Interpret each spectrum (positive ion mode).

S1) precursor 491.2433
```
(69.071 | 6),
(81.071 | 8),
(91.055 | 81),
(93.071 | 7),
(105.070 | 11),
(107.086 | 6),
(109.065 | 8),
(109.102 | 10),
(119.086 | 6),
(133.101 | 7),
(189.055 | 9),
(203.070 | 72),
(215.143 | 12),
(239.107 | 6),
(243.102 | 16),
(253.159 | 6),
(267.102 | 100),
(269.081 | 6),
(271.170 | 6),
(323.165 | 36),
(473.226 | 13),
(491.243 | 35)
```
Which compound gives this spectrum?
Tentative composition C30H35O6+. (p = 0.57). Collision energy 27.5.
Annotated peaks: 69.071 = C5H9+ | 81.071 = C6H9+ | 91.055 = C7H7+ | 93.071 = C7H9+ | 105.070 = C8H9+ | 107.086 = C8H11+ | 109.065 = C7H9O+ | 109.102 = C8H13+ | 119.086 = C9H11+ | 133.101 = C10H13+ | 189.055 = C11H9O3+ | 203.070 = C12H11O3+ | 215.143 = C15H19O+ | 239.107 = C16H15O2+ | 243.102 = C15H15O3+ | 253.159 = C18H21O+ | 267.102 = C17H15O3+ | 269.081 = C16H13O4+ | 271.170 = C18H23O2+ | 323.165 = C21H23O3+ | 491.243 = C30H35O6+ (precursor)

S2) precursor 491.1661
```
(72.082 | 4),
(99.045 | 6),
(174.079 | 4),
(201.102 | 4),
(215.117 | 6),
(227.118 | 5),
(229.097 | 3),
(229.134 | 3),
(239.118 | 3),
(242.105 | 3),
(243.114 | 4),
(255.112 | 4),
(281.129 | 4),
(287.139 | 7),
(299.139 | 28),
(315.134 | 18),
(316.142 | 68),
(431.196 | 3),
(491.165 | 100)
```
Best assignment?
Reads as metal adduct ion. (p = 0.52). Collision energy 27.5.

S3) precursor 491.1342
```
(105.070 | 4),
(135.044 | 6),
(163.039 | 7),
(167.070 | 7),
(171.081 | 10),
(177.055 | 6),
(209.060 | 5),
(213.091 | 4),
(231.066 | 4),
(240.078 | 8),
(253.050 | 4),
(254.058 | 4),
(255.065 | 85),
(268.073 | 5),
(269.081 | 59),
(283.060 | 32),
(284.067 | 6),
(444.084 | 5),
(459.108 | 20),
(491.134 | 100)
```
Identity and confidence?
C27H23O9+; most likely C27H22O9 as [M+H]+. No structure assigned. (p = 0.79). Collision energy 27.5.
Annotated peaks: 105.070 = C8H9+ | 135.044 = C8H7O2+ | 163.039 = C9H7O3+ | 167.070 = C9H11O3+ | 171.081 = C12H11O+ | 177.055 = C10H9O3+ | 209.060 = C14H9O2+ | 213.091 = C14H13O2+ | 231.066 = C13H11O4+ | 253.050 = C15H9O4+ | 255.065 = C15H11O4+ | 269.081 = C16H13O4+ | 283.060 = C16H11O5+ | 459.108 = C26H19O8+ (CH4O lost) | 491.134 = C27H23O9+ (precursor)

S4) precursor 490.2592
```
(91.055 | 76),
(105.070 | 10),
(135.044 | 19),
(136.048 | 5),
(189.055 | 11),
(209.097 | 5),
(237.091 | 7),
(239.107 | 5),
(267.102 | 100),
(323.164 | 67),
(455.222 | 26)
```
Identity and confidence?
Tentative composition C30H36NO5+. (p = 0.57). Collision energy 27.5.
Annotated peaks: 91.055 = C7H7+ | 105.070 = C8H9+ | 135.044 = C8H7O2+ | 189.055 = C11H9O3+ | 209.097 = C15H13O+ | 237.091 = C16H13O2+ | 239.107 = C16H15O2+ | 267.102 = C17H15O3+ | 323.164 = C21H23O3+ | 455.222 = C30H31O4+ (H2O + NH3 lost)

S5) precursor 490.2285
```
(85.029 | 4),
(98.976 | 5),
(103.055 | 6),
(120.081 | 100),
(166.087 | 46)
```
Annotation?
Low-mass fragments fit 166.087 C9H12NO2+, 120.081 C8H10N+, 103.055 C8H7+. Commonly read as 120.081 (phenylalanine immonium), though other structures fit. Collision energy 27.5.

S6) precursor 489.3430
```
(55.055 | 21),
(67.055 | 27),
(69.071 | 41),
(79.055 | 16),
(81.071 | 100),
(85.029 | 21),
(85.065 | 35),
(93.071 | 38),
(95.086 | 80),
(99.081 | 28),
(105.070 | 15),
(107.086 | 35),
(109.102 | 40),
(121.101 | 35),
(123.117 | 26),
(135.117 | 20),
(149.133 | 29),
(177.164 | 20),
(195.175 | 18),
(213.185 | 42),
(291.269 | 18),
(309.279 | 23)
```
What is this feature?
C26H49O8+; most likely C26H48O8 as [M+H]+. No structure assigned. (p = 0.75). Collision energy 27.5.
Annotated peaks: 55.055 = C4H7+ | 67.055 = C5H7+ | 69.071 = C5H9+ | 79.055 = C6H7+ | 81.071 = C6H9+ | 85.029 = C4H5O2+ | 85.065 = C5H9O+ | 93.071 = C7H9+ | 95.086 = C7H11+ | 99.081 = C6H11O+ | 105.070 = C8H9+ | 107.086 = C8H11+ | 109.102 = C8H13+ | 121.101 = C9H13+ | 123.117 = C9H15+ | 135.117 = C10H15+ | 149.133 = C11H17+ | 177.164 = C13H21+ | 195.175 = C13H23O+ | 213.185 = C13H25O2+ | 291.269 = C20H35O+ | 309.279 = C20H37O2+

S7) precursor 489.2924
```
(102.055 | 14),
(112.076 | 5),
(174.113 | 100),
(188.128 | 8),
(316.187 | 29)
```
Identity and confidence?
Low-mass fragments fit 174.113 C8H16NO3+, 112.076 C6H10NO+, 102.055 C4H8NO2+. Formula candidates: C22H41N4O8+ (score 0.25, explains 94%). Collision energy 27.5.

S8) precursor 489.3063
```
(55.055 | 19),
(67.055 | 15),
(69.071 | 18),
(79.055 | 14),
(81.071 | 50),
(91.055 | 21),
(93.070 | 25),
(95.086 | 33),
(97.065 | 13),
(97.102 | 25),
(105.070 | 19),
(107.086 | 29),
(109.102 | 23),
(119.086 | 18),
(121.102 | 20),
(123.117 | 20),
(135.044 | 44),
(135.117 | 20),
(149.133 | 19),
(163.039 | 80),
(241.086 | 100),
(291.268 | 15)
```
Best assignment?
Low-mass fragments fit 149.133 C11H17+, 135.117 C10H15+, 123.117 C9H15+, 121.102 C9H13+, 119.086 C9H11+, 109.102 C8H13+, 107.086 C8H11+, 105.070 C8H9+, 97.102 C7H13+, 97.065 C6H9O+, 93.070 C7H9+, 91.055 C7H7+. Commonly read as 91.055 (benzyl or tropylium), though other structures fit. Collision energy 27.5.

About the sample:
Source given for the study: Amorpha fruticosa
Mass spectrometer: Q Exactive
Data set: Reference metabolome of Amorpha fruticosa, several tissues, redundant spectra removed
